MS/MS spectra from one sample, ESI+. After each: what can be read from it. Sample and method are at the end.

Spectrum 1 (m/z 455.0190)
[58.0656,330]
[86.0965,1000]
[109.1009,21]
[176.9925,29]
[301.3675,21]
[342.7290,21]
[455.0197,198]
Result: Fragments with one fitting formula: 86.0965 C5H12N+, 58.0656 C3H8N+. Possible markers: 86.0965 (leucine or isoleucine immonium). Ranked ion formulas (unconfirmed): C12H17N4O9P2S+ 0.16. RT 476 s.

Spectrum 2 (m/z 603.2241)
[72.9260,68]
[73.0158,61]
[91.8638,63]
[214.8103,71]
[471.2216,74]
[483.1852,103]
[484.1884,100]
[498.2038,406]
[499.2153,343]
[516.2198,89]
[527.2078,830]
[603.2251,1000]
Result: Best ion formula, uncertain: C35H31N4O6+. Estimated probability 0.57. RT 477 s.
Chance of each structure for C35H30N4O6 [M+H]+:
C=CC1=C(C)C2=NC1=CC1=C(C)C3=C(O)C(O)(C(=O)OC)C(=C4N=C(C=c5[nH]c(c(C=C)c5C)=C2)C(C)=C4C=CC(=O)O)C3=N1 (46%)
other (54%)
Assigned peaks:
499.2153 = C34H29NO3+•
527.2078 = C33H27N4O3+
603.2251 = C35H31N4O6+ precursor

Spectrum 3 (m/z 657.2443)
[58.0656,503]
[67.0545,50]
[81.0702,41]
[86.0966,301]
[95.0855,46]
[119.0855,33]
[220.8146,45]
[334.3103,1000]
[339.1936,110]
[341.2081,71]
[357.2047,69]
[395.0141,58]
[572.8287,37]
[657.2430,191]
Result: Fragments with one fitting formula: 86.0966 C5H12N+, 67.0545 C5H7+, 58.0656 C3H8N+. Possible markers: 86.0966 (leucine or isoleucine immonium). RT 466 s.

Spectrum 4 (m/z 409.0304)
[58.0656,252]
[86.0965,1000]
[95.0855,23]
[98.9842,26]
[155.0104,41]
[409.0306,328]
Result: Fragments with one fitting formula: 86.0965 C5H12N+, 58.0656 C3H8N+. Possible markers: 86.0965 (leucine or isoleucine immonium). Ranked ion formulas (unconfirmed): C11H15N4O9P2+ 0.37. RT 532 s.

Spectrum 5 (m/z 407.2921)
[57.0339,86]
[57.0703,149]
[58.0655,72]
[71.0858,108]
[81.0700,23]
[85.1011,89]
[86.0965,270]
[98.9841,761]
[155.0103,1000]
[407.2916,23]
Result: Fragments with one fitting formula: 86.0965 C5H12N+, 85.1011 C6H13+, 71.0858 C5H11+, 58.0655 C3H8N+, 57.0703 C4H9+, 57.0339 C3H5O+. Possible markers: 86.0965 (leucine or isoleucine immonium). RT 527 s.

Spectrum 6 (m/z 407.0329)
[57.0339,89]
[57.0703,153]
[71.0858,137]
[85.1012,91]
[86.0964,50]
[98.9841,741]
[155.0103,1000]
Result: Fragments with one fitting formula: 85.1012 C6H13+, 71.0858 C5H11+, 57.0703 C4H9+, 57.0339 C3H5O+. Ranked ion formulas (unconfirmed): C9H16N2O14P+ 0.09. RT 503 s.

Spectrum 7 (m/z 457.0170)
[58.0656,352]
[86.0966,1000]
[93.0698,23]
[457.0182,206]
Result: Fragments with one fitting formula: 86.0966 C5H12N+, 58.0656 C3H8N+. Possible markers: 86.0966 (leucine or isoleucine immonium). Ranked ion formulas (unconfirmed): C11H15N4O12P2+ 0.13. RT 489 s.

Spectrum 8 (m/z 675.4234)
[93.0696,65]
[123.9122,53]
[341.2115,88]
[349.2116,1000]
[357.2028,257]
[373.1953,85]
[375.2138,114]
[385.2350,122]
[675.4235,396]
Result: Best ion formula, uncertain: C40H60NaO7+. A better scan would help confirm this. RT 471 s.

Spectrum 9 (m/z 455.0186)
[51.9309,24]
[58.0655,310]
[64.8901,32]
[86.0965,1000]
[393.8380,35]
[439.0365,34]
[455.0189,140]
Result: Fragments with one fitting formula: 86.0965 C5H12N+, 58.0655 C3H8N+. Possible markers: 86.0965 (leucine or isoleucine immonium). RT 553 s.

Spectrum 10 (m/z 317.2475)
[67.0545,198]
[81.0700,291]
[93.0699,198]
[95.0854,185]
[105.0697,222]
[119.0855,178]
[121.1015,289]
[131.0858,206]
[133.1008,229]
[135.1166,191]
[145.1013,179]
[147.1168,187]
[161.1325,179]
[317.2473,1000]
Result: A weak lead: FA 20:5 methyl ester, C21H32O2, [M+H]+. Estimated probability 0.57. RT 505 s.
Assigned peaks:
67.0545 = C5H7+
81.0700 = C6H9+
93.0699 = C7H9+
95.0854 = C7H11+
105.0697 = C8H9+
119.0855 = C9H11+
121.1015 = C9H13+
131.0858 = C10H11+
133.1008 = C10H13+
135.1166 = C10H15+
145.1013 = C11H13+
147.1168 = C11H15+
161.1325 = C12H17+
317.2473 = C21H33O2+ precursor

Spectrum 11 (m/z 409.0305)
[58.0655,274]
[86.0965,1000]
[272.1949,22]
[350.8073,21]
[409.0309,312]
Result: Fragments with one fitting formula: 86.0965 C5H12N+, 58.0655 C3H8N+. Possible markers: 86.0965 (leucine or isoleucine immonium). RT 555 s.

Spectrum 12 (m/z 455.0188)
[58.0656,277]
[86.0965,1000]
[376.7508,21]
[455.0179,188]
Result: Fragments with one fitting formula: 86.0965 C5H12N+, 58.0656 C3H8N+. Possible markers: 86.0965 (leucine or isoleucine immonium). RT 501 s.

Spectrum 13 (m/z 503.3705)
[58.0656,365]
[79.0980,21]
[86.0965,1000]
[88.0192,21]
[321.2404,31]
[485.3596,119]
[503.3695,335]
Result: Precursor loses H2O to 485.3596. Fragments with one fitting formula: 86.0965 C5H12N+, 58.0656 C3H8N+. Possible markers: 86.0965 (leucine or isoleucine immonium). Ranked ion formulas (unconfirmed): C26H51N2O7+ 0.16. RT 542 s.

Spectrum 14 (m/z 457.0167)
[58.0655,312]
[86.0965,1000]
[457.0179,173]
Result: Fragments with one fitting formula: 86.0965 C5H12N+, 58.0655 C3H8N+. Possible markers: 86.0965 (leucine or isoleucine immonium). Ranked ion formulas (unconfirmed): C11H15N4O12P2+ 0.15; C20H13N2O7S2+ 0.09. RT 513 s.

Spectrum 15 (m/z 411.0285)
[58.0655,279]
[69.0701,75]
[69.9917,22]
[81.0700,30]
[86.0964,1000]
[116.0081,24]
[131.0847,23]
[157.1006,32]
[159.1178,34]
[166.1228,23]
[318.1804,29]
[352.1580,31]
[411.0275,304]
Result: Fragments with one fitting formula: 86.0964 C5H12N+, 69.0701 C5H9+, 58.0655 C3H8N+. Possible markers: 86.0964 (leucine or isoleucine immonium). RT 519 s.

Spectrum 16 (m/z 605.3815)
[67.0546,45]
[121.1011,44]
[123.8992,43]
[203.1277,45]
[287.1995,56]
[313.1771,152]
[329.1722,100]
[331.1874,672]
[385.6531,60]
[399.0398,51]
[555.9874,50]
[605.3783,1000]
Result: Best ion formula, uncertain: C36H54NaO6+. This ion alone may not settle the call. Estimated probability 0.54. RT 466 s.
Assigned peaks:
67.0546 = C5H7+
121.1011 = C9H13+
203.1277 = C10H19O4+
287.1995 = C19H27O2+
313.1771 = C18H26NaO3+
329.1722 = C18H26NaO4+
331.1874 = C18H28NaO4+
605.3783 = C36H54NaO6+ precursor

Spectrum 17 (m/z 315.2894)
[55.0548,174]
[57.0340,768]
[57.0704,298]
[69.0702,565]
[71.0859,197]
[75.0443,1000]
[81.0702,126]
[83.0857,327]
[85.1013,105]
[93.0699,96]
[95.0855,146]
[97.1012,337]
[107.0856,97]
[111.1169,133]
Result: Probably MG O-16:1, C19H38O3, as [M+H]+. Estimated probability 0.72. RT 467 s.
Assigned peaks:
55.0548 = C4H7+
57.0340 = C3H5O+
57.0704 = C4H9+
69.0702 = C5H9+
71.0859 = C5H11+
75.0443 = C3H7O2+
81.0702 = C6H9+
83.0857 = C6H11+
85.1013 = C6H13+
93.0699 = C7H9+
95.0855 = C7H11+
97.1012 = C7H13+
107.0856 = C8H11+
111.1169 = C8H15+

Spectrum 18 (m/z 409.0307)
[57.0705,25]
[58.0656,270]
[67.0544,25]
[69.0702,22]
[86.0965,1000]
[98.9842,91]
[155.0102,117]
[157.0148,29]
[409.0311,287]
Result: Fragments with one fitting formula: 86.0965 C5H12N+, 58.0656 C3H8N+. Possible markers: 86.0965 (leucine or isoleucine immonium). RT 509 s.

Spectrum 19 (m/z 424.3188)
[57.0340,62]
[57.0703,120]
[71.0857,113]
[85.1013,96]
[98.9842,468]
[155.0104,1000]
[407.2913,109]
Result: Best ion formula, uncertain: C21H47NO5P+. Estimated probability 0.76. RT 484 s.
Assigned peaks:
57.0340 = C3H5O+
57.0703 = C4H9+
71.0857 = C5H11+
85.1013 = C6H13+
98.9842 = H4O4P+
155.0104 = C3H8O5P+
407.2913 = C21H44O5P+

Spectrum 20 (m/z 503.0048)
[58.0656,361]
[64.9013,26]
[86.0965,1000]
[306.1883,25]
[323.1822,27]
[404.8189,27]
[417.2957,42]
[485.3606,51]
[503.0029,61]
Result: Fragments with one fitting formula: 86.0965 C5H12N+, 58.0656 C3H8N+. Possible markers: 86.0965 (leucine or isoleucine immonium). RT 545 s.

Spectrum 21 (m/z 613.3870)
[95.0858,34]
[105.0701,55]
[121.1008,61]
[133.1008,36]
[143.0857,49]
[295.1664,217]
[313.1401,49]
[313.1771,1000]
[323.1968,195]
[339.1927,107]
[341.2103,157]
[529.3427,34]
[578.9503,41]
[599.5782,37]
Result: Fragments with one fitting formula: 121.1008 C9H13+, 105.0701 C8H9+. RT 506 s.

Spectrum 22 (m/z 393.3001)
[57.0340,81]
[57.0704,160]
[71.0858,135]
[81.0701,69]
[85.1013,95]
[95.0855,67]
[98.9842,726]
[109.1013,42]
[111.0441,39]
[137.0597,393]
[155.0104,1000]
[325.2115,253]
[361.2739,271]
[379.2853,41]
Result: Best ion formula, uncertain: C24H41O4+. A better scan would help confirm this. Some main peaks are unassigned, so the spectrum may be mixed. RT 480 s.

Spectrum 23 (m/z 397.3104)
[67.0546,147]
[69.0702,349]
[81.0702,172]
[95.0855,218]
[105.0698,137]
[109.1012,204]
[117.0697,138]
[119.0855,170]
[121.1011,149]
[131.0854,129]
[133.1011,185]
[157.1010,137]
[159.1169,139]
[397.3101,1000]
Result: Fragments with one fitting formula: 159.1169 C12H15+, 157.1010 C12H13+, 133.1011 C10H13+, 131.0854 C10H11+, 121.1011 C9H13+, 119.0855 C9H11+, 117.0697 C9H9+, 109.1012 C8H13+, 105.0698 C8H9+, 95.0855 C7H11+, 81.0702 C6H9+, 69.0702 C5H9+, 67.0546 C5H7+. RT 498 s.

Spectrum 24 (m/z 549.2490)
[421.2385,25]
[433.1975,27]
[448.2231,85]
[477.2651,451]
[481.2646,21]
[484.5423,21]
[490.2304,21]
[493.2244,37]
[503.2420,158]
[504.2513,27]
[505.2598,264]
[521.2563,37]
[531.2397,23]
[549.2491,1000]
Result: [M+H]+ of C33H32N4O4; a weak lead is C=Cc1c(C)c2cc3nc4c5c6nc(cc7[nH]c(cc1[nH]2)c(C)c7CC)C(C)=C6C(=O)OC5(O)C(=O)CCC4C3C or something close to it. Class: Tetrapyrroles and derivatives. Estimated probability 0.51. RT 503 s.
Chance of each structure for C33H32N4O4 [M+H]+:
C=Cc1c(C)c2cc3nc4c5c6nc(cc7[nH]c(cc1[nH]2)c(C)c7CC)C(C)=C6C(=O)OC5(O)C(=O)CCC4C3C (35%)
C=CC1=C(C)c2cc3[nH]c(c4c5[nH]c(cc6nc(cc1n2)C(C)=C6CC)c(C)c5C(=O)OC4=O)C(CCC=O)C3C (in silico) (4%)
other (61%)
Assigned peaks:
477.2651 = C31H33N4O+
493.2244 = C30H29N4O3+
505.2598 = C32H33N4O2+
521.2563 = C32H33N4O3+
531.2397 = C33H31N4O3+
549.2491 = C33H33N4O4+ precursor

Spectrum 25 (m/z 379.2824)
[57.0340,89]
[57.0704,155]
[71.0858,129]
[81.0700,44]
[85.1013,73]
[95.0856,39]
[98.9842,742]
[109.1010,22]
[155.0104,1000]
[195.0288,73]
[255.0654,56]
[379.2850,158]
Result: Likely formula C21H40O4 ([M+Na]+, ion C21H40NaO4+). A better scan would help confirm this. Estimated probability 0.85. RT 479 s.
Assigned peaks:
57.0340 = C3H5O+
57.0704 = C4H9+
71.0858 = C5H11+
81.0700 = C6H9+
85.1013 = C6H13+
379.2850 = C21H40NaO4+ precursor

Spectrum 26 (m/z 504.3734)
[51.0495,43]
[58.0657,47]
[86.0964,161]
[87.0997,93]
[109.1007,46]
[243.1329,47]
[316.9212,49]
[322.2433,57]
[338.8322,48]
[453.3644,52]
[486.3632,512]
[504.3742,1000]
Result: Precursor loses H2O to 486.3632. Fragments with one fitting formula: 109.1007 C8H13+, 86.0964 C5H12N+, 58.0657 C3H8N+. Possible markers: 86.0964 (leucine or isoleucine immonium). RT 550 s.

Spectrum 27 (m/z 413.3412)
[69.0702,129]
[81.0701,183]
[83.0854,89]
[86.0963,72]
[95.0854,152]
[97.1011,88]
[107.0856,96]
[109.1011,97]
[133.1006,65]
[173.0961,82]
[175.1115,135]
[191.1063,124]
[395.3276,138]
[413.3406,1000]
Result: Fragments with one fitting formula: 133.1006 C10H13+, 109.1011 C8H13+, 107.0856 C8H11+, 97.1011 C7H13+, 95.0854 C7H11+, 86.0963 C5H12N+, 83.0854 C6H11+, 81.0701 C6H9+, 69.0702 C5H9+. Possible markers: 86.0963 (leucine or isoleucine immonium). RT 516 s.

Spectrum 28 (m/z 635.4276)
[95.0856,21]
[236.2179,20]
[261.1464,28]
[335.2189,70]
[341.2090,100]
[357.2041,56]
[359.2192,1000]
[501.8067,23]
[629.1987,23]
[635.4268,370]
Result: Best ion formula, uncertain: C38H60NaO6+. Estimated probability 0.78. RT 525 s.
Assigned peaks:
335.2189 = C18H32NaO4+
341.2090 = C20H30NaO3+
357.2041 = C20H30NaO4+
359.2192 = C20H32NaO4+
635.4268 = C38H60NaO6+ precursor

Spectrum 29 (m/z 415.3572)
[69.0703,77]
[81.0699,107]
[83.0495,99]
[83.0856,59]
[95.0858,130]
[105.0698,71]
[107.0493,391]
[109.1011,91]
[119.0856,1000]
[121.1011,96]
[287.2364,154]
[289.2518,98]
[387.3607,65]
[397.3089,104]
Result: Best ion formula, uncertain: C28H47O2+. Estimated probability 0.76. RT 478 s.
Chance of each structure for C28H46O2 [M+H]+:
CC(=CCC1=CC(=O)C(C)=C(C)C1=O)CCCC(C)CCCC(C)CCCC(C)C (13%)
CC(=CCC1=C(C)C(=O)C(C)=CC1=O)CCCC(C)CCCC(C)CCCC(C)C (4%)
CC1CC(C(C)C2CCC3C4CCC5CCCCC5(C)C4CCC23C)OC(=O)C1C (4%)
other (79%)
Assigned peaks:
69.0703 = C5H9+
81.0699 = C6H9+
83.0495 = C5H7O+
83.0856 = C6H11+
95.0858 = C7H11+
105.0698 = C8H9+
107.0493 = C7H7O+
109.1011 = C8H13+
119.0856 = C9H11+
121.1011 = C9H13+
287.2364 = C20H31O+
289.2518 = C20H33O+
387.3607 = C27H47O+

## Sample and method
Source given for the study: environmental samples
Mass spectrometer: Q Exactive
Method: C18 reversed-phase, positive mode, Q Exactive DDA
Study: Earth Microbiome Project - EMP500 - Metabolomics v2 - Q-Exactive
